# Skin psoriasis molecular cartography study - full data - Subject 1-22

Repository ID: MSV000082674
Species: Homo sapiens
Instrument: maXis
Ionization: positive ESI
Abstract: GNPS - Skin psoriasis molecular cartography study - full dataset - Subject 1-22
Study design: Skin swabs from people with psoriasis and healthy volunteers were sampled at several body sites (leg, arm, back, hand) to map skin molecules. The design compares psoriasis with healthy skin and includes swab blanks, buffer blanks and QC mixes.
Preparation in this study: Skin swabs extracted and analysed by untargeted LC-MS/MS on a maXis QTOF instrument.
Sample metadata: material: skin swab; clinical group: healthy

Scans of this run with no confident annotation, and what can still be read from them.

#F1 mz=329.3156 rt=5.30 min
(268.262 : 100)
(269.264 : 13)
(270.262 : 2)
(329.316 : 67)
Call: [M+H]+ of C19H40N2O2; probably N,N-dimethyl-3-(tetradecanoylamino)propan-1-amine oxide, CCCCCCCCCCCCCC(=O)NCCC[N+](C)(C)[O-] or a near isomer.
Structure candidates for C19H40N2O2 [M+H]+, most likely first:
N,N-dimethyl-3-(tetradecanoylamino)propan-1-amine oxide, CCCCCCCCCCCCCC(=O)NCCC[N+](C)(C)[O-] 74%
other 26%
Assigned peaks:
329.316 C19H41N2O2+ (precursor)
268.262 C17H34NO+ (loss of C2H7NO)

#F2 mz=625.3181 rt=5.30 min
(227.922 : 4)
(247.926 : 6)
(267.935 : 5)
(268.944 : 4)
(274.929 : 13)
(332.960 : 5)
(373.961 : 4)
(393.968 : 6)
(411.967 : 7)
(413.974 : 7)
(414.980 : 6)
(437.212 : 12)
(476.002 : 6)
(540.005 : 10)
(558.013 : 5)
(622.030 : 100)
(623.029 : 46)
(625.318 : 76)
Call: Best ion formula, uncertain: C30H50NaO12+. This scan alone may not settle the call. Much of the strong signal is not assigned to this ion.

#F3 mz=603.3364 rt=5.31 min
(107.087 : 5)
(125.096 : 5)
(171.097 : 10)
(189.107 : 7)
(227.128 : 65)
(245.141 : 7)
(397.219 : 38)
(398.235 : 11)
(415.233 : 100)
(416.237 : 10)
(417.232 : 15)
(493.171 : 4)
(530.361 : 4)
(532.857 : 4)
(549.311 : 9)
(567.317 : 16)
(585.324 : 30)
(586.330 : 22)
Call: Best ion formula, uncertain: C30H51O12+.
Assigned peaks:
586.330 C30H50O11+•
585.324 C30H49O11+ (loss of H2O)
567.317 C30H47O10+ (loss of 2 H2O)
417.232 C17H37O11+
415.233 C21H35O8+
397.219 C21H33O7+
227.128 C12H19O4+
125.096 C8H13O+

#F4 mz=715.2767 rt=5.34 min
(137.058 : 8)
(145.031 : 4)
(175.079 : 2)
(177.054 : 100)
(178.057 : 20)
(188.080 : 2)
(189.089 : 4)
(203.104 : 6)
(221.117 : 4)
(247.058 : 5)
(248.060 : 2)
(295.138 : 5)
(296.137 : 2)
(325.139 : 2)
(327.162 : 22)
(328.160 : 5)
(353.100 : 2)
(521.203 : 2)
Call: Best ion formula, uncertain: C40H43O12+. This scan alone may not settle the call.
Structure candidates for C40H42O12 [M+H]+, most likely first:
COc1cc(C=CC(=O)OCC(Cc2ccc(O)c(OC)c2)C(COC(=O)C=Cc2ccc(O)c(OC)c2)Cc2ccc(O)c(OC)c2)ccc1O 28%
COc1ccc(C=CC(=O)OCC(Cc2ccc(O)c(OC)c2)C(COC(=O)C=Cc2ccc(O)c(OC)c2)Cc2ccc(O)c(OC)c2)cc1O 6%
COc1cc(C=CC(=O)Oc2ccc(CC(CO)C(CO)Cc3ccc(OC(=O)C=Cc4ccc(O)c(OC)c4)c(OC)c3)cc2OC)ccc1O 3%
other 63%
Assigned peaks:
295.138 C12H23O8+
177.054 C10H9O3+

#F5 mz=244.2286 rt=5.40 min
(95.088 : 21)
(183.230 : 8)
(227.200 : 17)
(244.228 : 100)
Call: Best ion formula, uncertain: C14H30NO2+. This scan alone may not settle the call.

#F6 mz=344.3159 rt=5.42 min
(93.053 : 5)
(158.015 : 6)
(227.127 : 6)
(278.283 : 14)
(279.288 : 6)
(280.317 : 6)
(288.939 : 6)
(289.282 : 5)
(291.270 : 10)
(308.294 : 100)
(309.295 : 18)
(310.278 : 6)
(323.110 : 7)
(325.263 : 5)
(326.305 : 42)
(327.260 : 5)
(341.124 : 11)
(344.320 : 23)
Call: Ion formula C20H42NO3+; adduct and structure open. This scan alone may not settle the call.
Assigned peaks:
326.305 C20H40NO2+ (loss of H2O)
308.294 C20H38NO+ (loss of 2 H2O)
291.270 C20H35O+ (loss of 2 H2O + NH3)
278.283 C19H36N+ (loss of CH6O3)
93.053 C3H9O3+

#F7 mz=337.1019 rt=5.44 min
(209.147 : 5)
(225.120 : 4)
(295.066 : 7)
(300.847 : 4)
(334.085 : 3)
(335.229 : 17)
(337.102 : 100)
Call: Best ion formula, uncertain: C18H18NaO5+. This ion alone may not settle the call.

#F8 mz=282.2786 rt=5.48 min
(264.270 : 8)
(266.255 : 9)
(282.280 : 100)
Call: Ion formula C18H36NO+; adduct and structure open. This scan alone may not settle the call.

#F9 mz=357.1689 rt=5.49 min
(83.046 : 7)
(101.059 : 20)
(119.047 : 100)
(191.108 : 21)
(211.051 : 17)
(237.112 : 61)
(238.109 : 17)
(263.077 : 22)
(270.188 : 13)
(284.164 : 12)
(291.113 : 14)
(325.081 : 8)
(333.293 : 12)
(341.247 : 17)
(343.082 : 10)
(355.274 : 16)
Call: Best ion formula, uncertain: C21H25O5+. This scan alone may not settle the call. Much of the strong signal is not assigned to this ion.

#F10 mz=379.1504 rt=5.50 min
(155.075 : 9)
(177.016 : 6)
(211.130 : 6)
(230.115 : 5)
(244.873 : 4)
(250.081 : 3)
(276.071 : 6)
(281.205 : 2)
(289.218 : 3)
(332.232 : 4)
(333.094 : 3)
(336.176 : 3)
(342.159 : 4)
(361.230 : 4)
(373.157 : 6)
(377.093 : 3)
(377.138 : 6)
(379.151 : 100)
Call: Best ion formula, uncertain: C21H24NaO5+. This ion alone may not settle the call.

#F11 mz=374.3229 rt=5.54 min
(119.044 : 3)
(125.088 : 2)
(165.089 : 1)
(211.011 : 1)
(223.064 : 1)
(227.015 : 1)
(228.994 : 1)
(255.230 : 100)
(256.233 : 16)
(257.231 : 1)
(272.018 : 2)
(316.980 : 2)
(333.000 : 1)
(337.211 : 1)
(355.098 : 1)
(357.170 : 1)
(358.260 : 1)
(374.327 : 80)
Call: Best ion formula, uncertain: C21H44NO4+. This scan alone may not settle the call.
Assigned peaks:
374.327 C21H44NO4+ (precursor)
255.230 C16H31O2+

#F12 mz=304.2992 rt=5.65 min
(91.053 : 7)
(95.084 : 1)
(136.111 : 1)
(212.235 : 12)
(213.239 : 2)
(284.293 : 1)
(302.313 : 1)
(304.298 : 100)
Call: Ion formula C21H38N+; adduct and structure open. This scan alone may not settle the call.

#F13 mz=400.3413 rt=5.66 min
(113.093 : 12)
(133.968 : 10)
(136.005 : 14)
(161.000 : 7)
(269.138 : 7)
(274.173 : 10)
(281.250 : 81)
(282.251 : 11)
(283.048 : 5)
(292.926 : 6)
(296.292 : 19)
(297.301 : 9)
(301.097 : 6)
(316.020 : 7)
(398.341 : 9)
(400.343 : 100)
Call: Best ion formula, uncertain: C23H46NO4+.

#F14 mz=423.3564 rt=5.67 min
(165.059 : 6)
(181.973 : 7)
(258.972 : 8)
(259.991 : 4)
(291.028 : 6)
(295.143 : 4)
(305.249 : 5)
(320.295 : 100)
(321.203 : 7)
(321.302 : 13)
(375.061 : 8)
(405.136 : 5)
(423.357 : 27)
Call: Best ion formula, uncertain: C25H47N2O3+. This scan alone may not settle the call.
Structure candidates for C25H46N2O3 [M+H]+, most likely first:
CCCCCC=CCC=CCCCCCCCC(=O)NCCC[N+](C)(C)CC(=O)[O-] 28%
other 72%
Assigned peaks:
423.357 C25H47N2O3+ (precursor)
320.295 C21H38NO+
305.249 C20H33O2+

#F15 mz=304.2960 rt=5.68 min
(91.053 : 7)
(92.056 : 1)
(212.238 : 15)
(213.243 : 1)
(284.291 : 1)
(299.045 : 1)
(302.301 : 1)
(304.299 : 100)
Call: Candidate ion formulas, none certain: C16H38N3O2+ 0.20. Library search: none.

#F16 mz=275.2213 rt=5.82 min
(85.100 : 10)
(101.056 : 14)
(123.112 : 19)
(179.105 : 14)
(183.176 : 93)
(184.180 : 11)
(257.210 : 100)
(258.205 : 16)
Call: Probably MG 12:0, C15H30O4, as [M+H]+.
Assigned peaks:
257.210 C15H29O3+ (loss of H2O)
183.176 C12H23O+ (loss of C3H8O3)
85.100 C6H13+

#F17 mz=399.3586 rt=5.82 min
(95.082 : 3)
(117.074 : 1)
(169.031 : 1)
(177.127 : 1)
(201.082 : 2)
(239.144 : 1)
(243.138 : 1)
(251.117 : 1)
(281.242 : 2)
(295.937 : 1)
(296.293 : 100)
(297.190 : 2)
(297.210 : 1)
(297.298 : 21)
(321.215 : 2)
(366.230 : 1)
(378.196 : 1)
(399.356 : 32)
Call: [M+H]+ of C23H46N2O3; probably pendecamaine, CCCCCCCCCCCCCCCC(=O)NCCC[N+](C)(C)CC(=O)[O-] or a near isomer. This scan alone may not settle the call.
Structure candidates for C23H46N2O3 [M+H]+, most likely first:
pendecamaine, CCCCCCCCCCCCCCCC(=O)NCCC[N+](C)(C)CC(=O)[O-] 76%
other 24%
Assigned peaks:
399.356 C23H47N2O3+ (precursor)
296.293 C19H38NO+

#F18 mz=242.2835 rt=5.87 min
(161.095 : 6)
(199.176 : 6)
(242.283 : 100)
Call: Ion formula C16H36N+; adduct and structure open. This scan alone may not settle the call.

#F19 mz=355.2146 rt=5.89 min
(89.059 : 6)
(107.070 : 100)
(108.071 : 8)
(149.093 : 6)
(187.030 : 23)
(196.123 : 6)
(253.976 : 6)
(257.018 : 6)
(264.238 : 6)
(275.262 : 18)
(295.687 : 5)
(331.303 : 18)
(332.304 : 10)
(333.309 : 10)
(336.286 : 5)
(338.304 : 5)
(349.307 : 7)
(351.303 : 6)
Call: [M+H]+ of C16H34O6S; probably 2-(2-dodecoxyethoxy)ethyl hydrogen sulfate, CCCCCCCCCCCCOCCOCCOS(=O)(=O)O or a near isomer. Likely class: Organic sulfuric acids and derivatives. This scan alone may not settle the call.
Structure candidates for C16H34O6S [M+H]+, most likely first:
2-(2-dodecoxyethoxy)ethyl hydrogen sulfate, CCCCCCCCCCCCOCCOCCOS(=O)(=O)O 71%
other 29%
Assigned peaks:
107.070 C4H11O3+
89.059 C4H9O2+

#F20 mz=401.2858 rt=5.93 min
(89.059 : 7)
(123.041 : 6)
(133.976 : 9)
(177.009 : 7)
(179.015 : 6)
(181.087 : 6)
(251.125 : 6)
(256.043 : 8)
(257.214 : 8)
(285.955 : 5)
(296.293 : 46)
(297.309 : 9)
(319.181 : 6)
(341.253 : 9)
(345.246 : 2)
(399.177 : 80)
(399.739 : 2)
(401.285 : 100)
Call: Best ion formula, uncertain: C20H42NaO6+. This ion alone may not settle the call.

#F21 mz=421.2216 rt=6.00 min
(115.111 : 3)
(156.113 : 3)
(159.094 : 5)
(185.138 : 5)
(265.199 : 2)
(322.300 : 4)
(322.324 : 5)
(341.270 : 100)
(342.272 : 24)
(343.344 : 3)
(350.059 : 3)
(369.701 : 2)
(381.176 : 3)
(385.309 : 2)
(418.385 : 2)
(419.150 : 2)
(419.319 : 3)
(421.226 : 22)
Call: Ion formula C18H38NaO7S+; adduct and structure open. This scan alone may not settle the call.

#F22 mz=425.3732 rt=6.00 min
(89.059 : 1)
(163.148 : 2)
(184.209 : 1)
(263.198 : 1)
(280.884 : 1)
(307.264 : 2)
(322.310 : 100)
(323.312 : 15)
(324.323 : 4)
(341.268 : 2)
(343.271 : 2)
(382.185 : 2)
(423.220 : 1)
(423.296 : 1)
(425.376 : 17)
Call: [M+H]+ of C25H48N2O3; a weak lead is CCCCCCCCC=CCCCCCCCC(=O)NCCC[N+](C)(C)CC(=O)[O-] or something close to it.
Structure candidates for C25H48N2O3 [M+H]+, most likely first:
CCCCCCCCC=CCCCCCCCC(=O)NCCC[N+](C)(C)CC(=O)[O-] 69%
other 31%
Assigned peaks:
425.376 C25H49N2O3+ (precursor)
322.310 C21H40NO+

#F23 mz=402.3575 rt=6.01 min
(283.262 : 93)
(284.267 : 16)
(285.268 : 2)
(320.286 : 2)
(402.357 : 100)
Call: [M]+ of C23H48NO4; probably 2-hexadecanoyloxyethyl-bis(2-hydroxyethyl)-methylazanium, CCCCCCCCCCCCCCCC(=O)OCC[N+](C)(CCO)CCO or a near isomer.
Structure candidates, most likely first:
2-hexadecanoyloxyethyl-bis(2-hydroxyethyl)-methylazanium, CCCCCCCCCCCCCCCC(=O)OCC[N+](C)(CCO)CCO as [M]+ 70%
2-[2-[2-(methylamino)ethoxy]ethoxy]ethyl hexadecanoate, CCCCCCCCCCCCCCCC(=O)OCCOCCOCCNC as [M+H]+ 3%
other 27%
Assigned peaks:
402.357 C23H48NO4+ (precursor)
283.262 C18H35O2+

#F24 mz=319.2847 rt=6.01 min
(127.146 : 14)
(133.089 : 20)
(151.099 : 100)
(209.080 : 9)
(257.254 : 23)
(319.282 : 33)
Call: Best ion formula, uncertain: C18H39O4+. Much of the strong signal is not assigned to this ion.

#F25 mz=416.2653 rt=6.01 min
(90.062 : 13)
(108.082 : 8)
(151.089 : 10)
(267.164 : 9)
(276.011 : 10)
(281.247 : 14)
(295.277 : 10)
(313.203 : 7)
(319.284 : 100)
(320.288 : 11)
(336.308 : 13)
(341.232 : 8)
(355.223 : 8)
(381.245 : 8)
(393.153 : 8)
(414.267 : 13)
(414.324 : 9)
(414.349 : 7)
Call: [M+NH4]+ of C18H38O7S; probably 2-[2-(2-dodecoxyethoxy)ethoxy]ethyl hydrogen sulfate, CCCCCCCCCCCCOCCOCCOCCOS(=O)(=O)O or a near isomer. This scan alone may not settle the call.
Structure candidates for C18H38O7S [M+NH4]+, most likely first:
2-[2-(2-dodecoxyethoxy)ethoxy]ethyl hydrogen sulfate, CCCCCCCCCCCCOCCOCCOCCOS(=O)(=O)O 71%
other 29%
Assigned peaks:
319.284 C18H39O4+ (loss of H3NO3S)
